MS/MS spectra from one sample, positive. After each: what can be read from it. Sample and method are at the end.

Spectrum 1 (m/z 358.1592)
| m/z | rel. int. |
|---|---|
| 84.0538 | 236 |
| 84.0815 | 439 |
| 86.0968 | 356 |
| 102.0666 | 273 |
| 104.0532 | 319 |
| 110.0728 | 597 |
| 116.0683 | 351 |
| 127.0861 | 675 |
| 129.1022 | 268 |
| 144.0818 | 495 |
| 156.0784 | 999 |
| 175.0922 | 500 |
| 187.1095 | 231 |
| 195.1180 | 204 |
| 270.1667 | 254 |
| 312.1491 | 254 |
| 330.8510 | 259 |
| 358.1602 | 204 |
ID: Small ions: 86.0968 C5H12N+, 84.0815 C5H10N+. Commonly read as 86.0968 (leucine or isoleucine immonium), 84.0815 (lysine or pipecolate immonium), though other structures fit. No formula scored well. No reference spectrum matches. It comes off at 75 s.

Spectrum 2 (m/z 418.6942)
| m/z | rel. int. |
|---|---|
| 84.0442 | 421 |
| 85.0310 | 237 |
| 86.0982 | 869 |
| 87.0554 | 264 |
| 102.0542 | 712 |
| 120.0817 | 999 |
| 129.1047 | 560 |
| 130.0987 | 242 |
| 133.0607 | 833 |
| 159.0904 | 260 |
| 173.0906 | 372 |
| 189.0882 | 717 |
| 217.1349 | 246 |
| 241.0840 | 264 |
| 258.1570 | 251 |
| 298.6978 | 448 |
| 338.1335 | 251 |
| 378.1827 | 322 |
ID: Small ions: 102.0542 C4H8NO2+, 87.0554 C3H7N2O+, 84.0442 C4H6NO+. Commonly read as 84.0442 (glutamate or glutamine fragment), though other structures fit. No formula scored well. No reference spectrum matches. It comes off at 76 s.

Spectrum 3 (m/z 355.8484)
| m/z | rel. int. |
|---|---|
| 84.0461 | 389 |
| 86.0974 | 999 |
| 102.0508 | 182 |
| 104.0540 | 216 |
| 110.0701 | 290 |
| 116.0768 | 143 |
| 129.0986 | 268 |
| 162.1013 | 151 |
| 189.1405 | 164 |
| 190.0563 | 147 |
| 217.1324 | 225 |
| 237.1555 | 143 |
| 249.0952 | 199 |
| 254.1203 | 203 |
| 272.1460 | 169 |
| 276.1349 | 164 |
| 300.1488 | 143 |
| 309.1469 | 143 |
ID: Best ion formula, uncertain: C10H2BrCl2NNaO3+. Some main peaks are unassigned, so the spectrum may be mixed. It comes off at 103 s.

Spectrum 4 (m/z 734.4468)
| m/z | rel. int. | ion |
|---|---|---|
| 112.1116 | 56 | C7H14N+ |
| 147.0773 | 144 |  |
| 154.1228 | 999 | C9H16NO+ |
| 155.1256 | 103 |  |
| 169.1339 | 106 | C9H17N2O+ |
| 182.1174 | 576 | C10H16NO2+ |
| 183.1505 | 67 |  |
| 229.1558 | 54 |  |
| 244.1296 | 857 |  |
| 245.1306 | 103 |  |
| 267.2064 | 291 | C15H27N2O2+ |
| 295.2018 | 330 | C16H27N2O3+ |
| 296.2087 | 73 |  |
| 440.2526 | 532 | C25H34N3O4+ |
| 441.2530 | 95 |  |
| 491.3237 | 753 |  |
| 492.3229 | 230 |  |
| 734.4492 | 192 | C36H60N7O9+ precursor |
ID: Ion C36H60N7O9+, likely [M+H]+ of C36H59N7O9; structure open. It comes off at 180 s.

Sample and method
Organism listed for the study: Homo sapiens
Mass spectrometer: maXis
This injection: strain: Lactobacillus iners Lactin V 11 (V1)-d; method: C18 reverse phase, positive ESI, maXis Impact HD; extract: SPE, 100% methanol elution; material: culture supernatant; medium: tryptic soy broth; setting: aerobic
Study: HMP cultures full set
Tags: bacteria, cultures, gut
